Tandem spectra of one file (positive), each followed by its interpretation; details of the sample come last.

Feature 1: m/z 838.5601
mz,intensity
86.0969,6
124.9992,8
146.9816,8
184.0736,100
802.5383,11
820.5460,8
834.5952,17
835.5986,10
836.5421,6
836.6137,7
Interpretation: Likely formula C46H80NO10P ([M+H]+, ion C46H81NO10P+). Class: Glycerophospholipids. Confidence 0.89. Elutes at 10.1 min.
Assigned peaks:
  86.0969 C5H12N+
  124.9992 C2H6O4P+
  184.0736 C5H15NO4P+
  802.5383 C46H77NO8P+

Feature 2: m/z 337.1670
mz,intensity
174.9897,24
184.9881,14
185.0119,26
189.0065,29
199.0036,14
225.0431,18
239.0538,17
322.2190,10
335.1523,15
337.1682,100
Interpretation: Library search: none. No formula scored well. Elutes at 10.1 min.

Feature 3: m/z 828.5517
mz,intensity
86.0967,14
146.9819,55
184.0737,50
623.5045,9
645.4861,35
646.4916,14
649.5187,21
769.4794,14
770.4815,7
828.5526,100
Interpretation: Ion formula probably C46H80NNaO8P+. Confidence 0.53. Elutes at 10.1 min.
Assigned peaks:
  86.0967 C5H12N+
  146.9819 C2H5NaO4P+
  623.5045 C41H67O4+
  769.4794 C43H71NaO8P+
  828.5526 precursor

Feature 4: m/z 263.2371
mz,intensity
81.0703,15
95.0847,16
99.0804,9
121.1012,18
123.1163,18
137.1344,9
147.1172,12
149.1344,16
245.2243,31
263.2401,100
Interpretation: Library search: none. No formula scored well. Low-mass fragments fit 147.1172 C11H15+, 121.1012 C9H13+, 99.0804 C6H11O+, 81.0703 C6H9+. Elutes at 10.1 min.

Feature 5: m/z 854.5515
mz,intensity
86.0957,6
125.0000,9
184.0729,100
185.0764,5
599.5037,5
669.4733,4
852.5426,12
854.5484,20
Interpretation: Ion formula probably C46H81NO11P+. Confidence 0.72. Elutes at 10.2 min.
Assigned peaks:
  86.0957 C5H12N+
  125.0000 C2H6O4P+
  184.0729 C5H15NO4P+
  599.5037 C39H67O4+
  669.4733 C41H65O7+

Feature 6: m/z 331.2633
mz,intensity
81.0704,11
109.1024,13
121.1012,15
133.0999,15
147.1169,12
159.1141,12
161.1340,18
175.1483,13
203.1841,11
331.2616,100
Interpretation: Ion formula C22H35O2+; adduct and structure open. Elutes at 10.2 min.

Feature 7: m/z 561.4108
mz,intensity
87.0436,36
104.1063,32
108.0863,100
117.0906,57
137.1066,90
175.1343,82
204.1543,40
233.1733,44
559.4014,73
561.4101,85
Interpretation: Ion formula probably C32H58NaO6+. This ion alone may not settle the call. Elutes at 10.3 min.

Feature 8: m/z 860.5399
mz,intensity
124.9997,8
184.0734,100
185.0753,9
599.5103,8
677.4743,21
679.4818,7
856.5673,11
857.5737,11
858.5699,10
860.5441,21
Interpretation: Ion formula probably C46H80NNaO10P+. This ion alone may not settle the call. Confidence 0.76. Elutes at 10.3 min.
Assigned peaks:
  679.4818 C41H69NaO4P+
  860.5441 precursor

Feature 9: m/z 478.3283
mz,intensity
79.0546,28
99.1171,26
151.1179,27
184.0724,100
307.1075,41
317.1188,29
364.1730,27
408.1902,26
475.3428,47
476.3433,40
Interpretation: Ion formula probably C24H49NO6P+. A better scan would help confirm this. Elutes at 10.4 min.

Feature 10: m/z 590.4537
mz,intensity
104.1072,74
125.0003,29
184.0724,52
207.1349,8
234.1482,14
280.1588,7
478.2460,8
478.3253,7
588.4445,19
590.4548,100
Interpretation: A weak lead: LPC O-24:2, C32H64NO6P, [M+H]+. A better scan would help confirm this. Confidence 0.69. Elutes at 10.4 min.
Assigned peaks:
  104.1072 C5H14NO+
  125.0003 C2H6O4P+
  234.1482 C14H20NO2+
  590.4548 precursor

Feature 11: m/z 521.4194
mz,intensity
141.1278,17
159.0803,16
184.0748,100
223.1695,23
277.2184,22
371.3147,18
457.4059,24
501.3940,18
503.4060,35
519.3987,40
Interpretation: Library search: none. No formula scored well. Low-mass fragments fit 159.0803 C11H11O+, 141.1278 C9H17O+. Elutes at 10.4 min.

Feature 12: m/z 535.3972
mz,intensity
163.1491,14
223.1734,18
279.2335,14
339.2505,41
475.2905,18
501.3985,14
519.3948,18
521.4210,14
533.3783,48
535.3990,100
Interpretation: Ion formula probably C30H56NaO6+. A better scan would help confirm this. Elutes at 10.4 min.

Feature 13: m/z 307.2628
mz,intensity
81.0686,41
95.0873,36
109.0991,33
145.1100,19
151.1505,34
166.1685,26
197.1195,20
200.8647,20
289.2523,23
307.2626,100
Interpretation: Ion formula C20H35O2+; adduct and structure open. A better scan would help confirm this. Much of the strong signal is not assigned to this ion. Elutes at 10.4 min.

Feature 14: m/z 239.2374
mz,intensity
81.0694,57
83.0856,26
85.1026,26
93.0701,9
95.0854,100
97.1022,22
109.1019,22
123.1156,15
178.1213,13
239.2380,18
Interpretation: [M+H-H2O]+ of C16H32O2; a weak lead is Palmitic acid, CCCCCCCCCCCCCCCC(=O)O or something close to it. Class: Fatty Acyls. A better scan would help confirm this. Confidence 0.59. Elutes at 10.6 min.
Assigned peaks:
  81.0694 C6H9+
  83.0856 C6H11+
  93.0701 C7H9+
  95.0854 C7H11+
  97.1022 C7H13+
  109.1019 C8H13+
  239.2380 precursor
Chance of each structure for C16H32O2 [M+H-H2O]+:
  Palmitic acid, CCCCCCCCCCCCCCCC(=O)O: 59%
  other: 41%

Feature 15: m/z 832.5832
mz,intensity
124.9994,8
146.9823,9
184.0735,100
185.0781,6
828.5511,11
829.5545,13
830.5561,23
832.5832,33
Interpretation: Probably PC 40:7, C48H82NO8P, as [M+H]+. A better scan would help confirm this. Confidence 0.75. Elutes at 10.6 min.
Assigned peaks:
  124.9994 C2H6O4P+
  184.0735 C5H15NO4P+
  832.5832 precursor

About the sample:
Source: Homo sapiens
Mass spectrometer: maXis 4G
Preparation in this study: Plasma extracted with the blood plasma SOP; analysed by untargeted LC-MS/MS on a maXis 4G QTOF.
Clinical group: healthy
Material: blood plasma
Title: Nobel twin study blood plasma
MassIVE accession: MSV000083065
